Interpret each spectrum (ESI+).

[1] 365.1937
365.197 100 C20H29O6+ precursor;
123.044 31 C7H7O2+;
99.046 24;
251.130 20;
95.086 20 C7H11+;
125.096 19;
109.065 18 C7H9O+;
123.082 17;
165.090 17 C10H13O2+;
107.087 17;
249.146 16;
93.070 15 C7H9+;
166.096 15;
265.141 15;
81.070 15 C6H9+;
149.098 14;
223.094 14;
95.050 14 C6H7O+;
135.082 13;
133.101 13 C10H13+;
275.201 13 C18H27O2+ (loss of C2H2O4);
119.087 12
Best ion formula, uncertain: C20H29O6+. RT 3.9 min.

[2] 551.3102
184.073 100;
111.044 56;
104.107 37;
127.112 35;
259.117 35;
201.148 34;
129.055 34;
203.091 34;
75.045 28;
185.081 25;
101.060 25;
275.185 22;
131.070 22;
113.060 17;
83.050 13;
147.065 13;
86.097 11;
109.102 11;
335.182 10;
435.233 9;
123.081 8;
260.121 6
By mass alone: 113.060 C6H9O2+, 111.044 C6H7O2+, 109.102 C8H13+, 104.107 C5H14NO+, 101.060 C5H9O2+, 86.097 C5H12N+, 83.050 C5H7O+, 75.045 C3H7O2+. Often a marker: 104.107 (choline); isomers are possible. Candidate ion formulas, none certain: C32H43N2O6+ (97% of fragment height). RT 3.9 min.

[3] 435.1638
435.164 100 C22H27O9+ precursor;
125.096 10;
209.080 8 C11H13O4+;
167.070 7 C9H11O3+;
377.156 5;
189.115 5;
227.131 5;
177.055 5 C10H9O3+;
149.060 5 C9H9O2+;
97.102 5 C7H13+;
107.086 5 C8H11+;
153.091 5 C9H13O2+;
181.050 4 C9H9O4+;
93.070 4 C7H9+;
245.142 4;
228.131 4;
99.044 4 C5H7O2+;
246.142 4 C19H18+•;
123.081 4;
121.065 4 C8H9O+;
109.065 3 C7H9O+;
95.086 3 C7H11+
Best ion formula, uncertain: C22H27O9+. Another ion of the same compound would help confirm this. RT 3.9 min.

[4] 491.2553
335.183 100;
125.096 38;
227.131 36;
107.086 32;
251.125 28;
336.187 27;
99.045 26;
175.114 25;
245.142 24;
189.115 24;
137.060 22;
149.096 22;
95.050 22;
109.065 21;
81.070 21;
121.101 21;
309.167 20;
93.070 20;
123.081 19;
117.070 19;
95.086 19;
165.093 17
By mass alone: 121.101 C9H13+, 117.070 C9H9+, 109.065 C7H9O+, 107.086 C8H11+, 99.045 C5H7O2+, 95.086 C7H11+, 95.050 C6H7O+, 93.070 C7H9+, 81.070 C6H9+. RT 4.0 min.

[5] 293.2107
123.042 100;
99.081 96 C6H11O+ (loss of C12H18O2);
99.044 81 C5H7O2+ (loss of C13H22O);
93.070 80 C7H9+;
107.086 76 C8H11+ (loss of C10H18O3);
127.112 74 C8H15O+ (loss of C10H14O2);
95.086 74 C7H11+ (loss of C11H18O3);
123.081 68;
147.117 58 C11H15+ (loss of C7H14O3);
275.205 57;
133.101 55 C10H13+ (loss of C8H16O3);
235.131 54;
149.096 54 C10H13O+ (loss of C8H16O2);
125.096 51;
109.065 51 C7H9O+ (loss of C11H20O2);
121.101 50 C9H13+ (loss of C9H16O3);
155.107 49 C9H15O2+ (loss of C9H14O);
109.102 49 C8H13+ (loss of C10H16O3);
125.060 48 C7H9O2+ (loss of C11H20O);
119.086 48 C9H11+ (loss of C9H18O3);
293.215 46;
189.127 46 C13H17O+ (loss of C5H12O2)
Ion C18H29O3+, likely [M+H]+ of C18H28O3; structure open. RT 4.0 min.

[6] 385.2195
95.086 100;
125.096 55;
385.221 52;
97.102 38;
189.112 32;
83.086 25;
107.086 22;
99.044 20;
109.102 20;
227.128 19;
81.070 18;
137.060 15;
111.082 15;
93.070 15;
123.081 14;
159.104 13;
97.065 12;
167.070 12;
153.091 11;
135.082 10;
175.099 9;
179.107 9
By mass alone: 109.102 C8H13+, 107.086 C8H11+, 99.044 C5H7O2+, 97.102 C7H13+, 97.065 C6H9O+, 95.086 C7H11+, 93.070 C7H9+, 83.086 C6H11+, 81.070 C6H9+. Candidate ion formulas, none certain: C18H34NaO7+ (85% of fragment height). RT 4.0 min.

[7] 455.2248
455.225 100 C21H36NaO9+ precursor;
211.094 20 C9H16NaO4+;
267.120 16 C12H20NaO5+ (loss of C9H16O4);
245.138 4 C12H21O5+;
189.112 4 C9H17O4+;
125.096 4;
268.123 3;
97.102 2 C7H13+;
212.097 2;
171.102 1 C9H15O3+;
107.086 1 C8H11+;
83.086 1 C6H11+;
246.141 1;
153.091 1;
81.071 1;
135.080 1;
190.115 1
Best ion formula, uncertain: C21H36NaO9+. RT 4.0 min.

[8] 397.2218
125.096 100;
189.112 99 C9H17O4+;
397.221 90 C21H33O7+ precursor;
227.128 85 C12H19O4+ (loss of C9H14O3);
97.102 69 C7H13+;
245.117 56;
175.039 44 C10H7O3+;
107.086 35 C8H11+;
245.139 24 C12H21O5+ (loss of C9H12O2);
153.091 23 C9H13O2+;
171.102 23 C9H15O3+;
327.086 18;
109.101 18 C8H13+;
83.086 17 C6H11+;
135.080 16 C9H11O+;
79.055 15 C6H7+;
81.070 14 C6H9+;
93.070 13 C7H9+;
228.131 11;
246.120 11;
190.115 11;
126.099 10
Best ion formula, uncertain: C21H33O7+. Possibly formed in the source. RT 4.0 min.

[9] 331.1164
331.117 100 C18H19O6+ precursor;
137.060 29 C8H9O2+ (loss of C10H10O4);
167.070 29 C9H11O3+ (loss of C9H8O3);
131.070 22 C6H11O3+;
75.045 20 C3H7O2+;
129.055 11 C6H9O3+;
288.099 11 C16H16O5+•;
211.076 11 C14H11O2+ (loss of C4H8O4);
81.070 9 C6H9+;
95.086 9 C7H11+;
149.062 9;
87.045 8 C4H7O2+;
99.045 7 C5H7O2+;
271.096 7 C16H15O4+ (loss of C2H4O2);
183.080 7 C13H11O+ (loss of C5H8O5);
107.086 6 C8H11+;
109.065 5 C7H9O+;
256.073 5 C15H12O4+•;
93.070 5 C7H9+;
97.065 5 C6H9O+;
165.069 5 C13H9+ (loss of C5H10O6);
243.101 5 C15H15O3+ (loss of C3H4O3)
Ion C18H19O6+, likely [M+H]+ of C18H18O6; structure open. RT 4.0 min.

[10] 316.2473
95.086 100 C7H11+;
93.070 77 C7H9+;
81.070 43 C6H9+;
185.081 43;
199.172 39;
109.065 38 C7H9O+;
111.081 38 C7H11O+;
107.087 31;
125.098 28;
123.081 27;
85.065 25 C5H9O+;
149.060 25 C9H9O2+ (loss of C8H25NO2);
113.098 24;
253.143 23;
99.081 22 C6H11O+;
109.101 21 C8H13+;
121.065 21 C8H9O+ (loss of C9H25NO3);
91.056 20;
97.066 19;
133.103 19;
119.086 18 C9H11+ (loss of C8H23NO4);
97.102 18 C7H13+
Ion C17H34NO4+, likely [M+NH4]+ of C17H30O4; structure open. RT 4.0 min.

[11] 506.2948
245.138 100 C12H21O5+;
227.127 71 C12H19O4+;
125.096 41;
471.259 35 C24H39O9+ (loss of H2O + NH3);
251.125 34;
189.112 33 C9H17O4+;
121.103 23;
301.164 23 C15H25O6+;
107.087 21;
97.102 17 C7H13+;
163.112 17 C11H15O+;
246.142 15;
99.045 13 C5H7O2+;
93.070 13 C7H9+;
81.070 13 C6H9+;
95.086 13 C7H11+;
109.102 13 C8H13+;
139.112 13 C9H15O+;
123.081 13;
119.087 12;
472.261 12;
149.098 11
Best ion formula, uncertain: C24H44NO10+. RT 4.0 min.

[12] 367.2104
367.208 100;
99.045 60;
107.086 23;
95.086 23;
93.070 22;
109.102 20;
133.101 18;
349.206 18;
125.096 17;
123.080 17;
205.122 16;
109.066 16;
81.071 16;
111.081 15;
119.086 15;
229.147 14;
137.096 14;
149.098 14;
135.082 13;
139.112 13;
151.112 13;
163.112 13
By mass alone: 133.101 C10H13+, 119.086 C9H11+, 111.081 C7H11O+, 109.102 C8H13+, 107.086 C8H11+, 99.045 C5H7O2+, 95.086 C7H11+, 93.070 C7H9+, 81.071 C6H9+. Candidate ion formulas, none certain: C20H31O6+ (77% of fragment height). RT 4.0 min.

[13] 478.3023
261.107 100;
125.096 83;
107.087 58;
83.050 49 C5H7O+;
99.044 44 C5H7O2+;
262.111 43;
109.065 43 C7H9O+;
95.086 40 C7H11+;
109.102 40 C8H13+;
93.070 37 C7H9+;
123.081 37;
149.096 36 C10H13O+;
81.070 34 C6H9+;
133.101 34 C10H13+;
95.051 33;
127.112 32 C8H15O+;
119.087 32;
163.112 31 C11H15O+;
101.060 31 C5H9O2+;
153.093 30;
227.131 30 C15H17NO+•;
121.101 29 C9H13+
Best ion formula, uncertain: C23H44NO9+. RT 4.0 min.

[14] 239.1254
239.125 100 C11H20NaO4+ precursor;
163.075 20;
105.034 19 C7H5O+ (loss of C4H15NaO3);
181.122 3 C11H17O2+ (loss of H3NaO2);
209.117 3;
178.125 3;
107.087 3;
99.044 2 C5H7O2+ (loss of C6H13NaO2);
95.086 2 C7H11+ (loss of C4H9NaO4);
164.079 2;
95.050 2 C6H7O+ (loss of C5H13NaO3);
153.093 2;
81.070 2 C6H9+ (loss of C5H11NaO4);
123.081 2;
85.065 2 C5H9O+ (loss of C6H11NaO3);
106.037 2;
93.071 2;
109.101 2 C8H13+ (loss of C3H7NaO4);
99.081 2 C6H11O+ (loss of C5H9NaO3);
119.086 2 C9H11+ (loss of C2H9NaO4);
111.081 2 C7H11O+ (loss of C4H9NaO3);
109.065 2 C7H9O+ (loss of C4H11NaO3)
Ion C11H20NaO4+, likely [M+Na]+ of C11H20O4; structure open. Another ion of the same compound would help confirm this. RT 4.0 min.

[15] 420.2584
227.128 100 C12H19O4+ (loss of C8H19NO4);
95.086 76 C7H11+;
385.222 75 C20H33O7+ (loss of H2O + NH3);
215.128 70 C11H19O4+;
245.138 70 C12H21O5+ (loss of C8H17NO3);
189.112 57 C9H17O4+;
125.096 55;
97.102 34 C7H13+;
213.112 24 C11H17O4+;
386.226 23;
229.144 23 C12H21O4+ (loss of C8H17NO4);
109.101 22 C8H13+;
231.122 20 C11H19O5+ (loss of C9H19NO3);
83.086 19 C6H11+;
228.131 18;
159.102 18 C8H15O3+;
107.086 18 C8H11+;
363.214 17;
175.097 16 C8H15O4+;
139.112 13 C9H15O+;
81.070 13 C6H9+;
121.101 12 C9H13+
Best ion formula, uncertain: C20H38NO8+. RT 4.0 min.

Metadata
Species: Homo sapiens
Acquired on: Q Exactive
Study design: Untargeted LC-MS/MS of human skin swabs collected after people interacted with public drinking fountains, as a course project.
Sample metadata: material: skin swab
Title: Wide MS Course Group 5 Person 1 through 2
Keywords: Human Skin, Metabolomics, Meta-metabolimcs
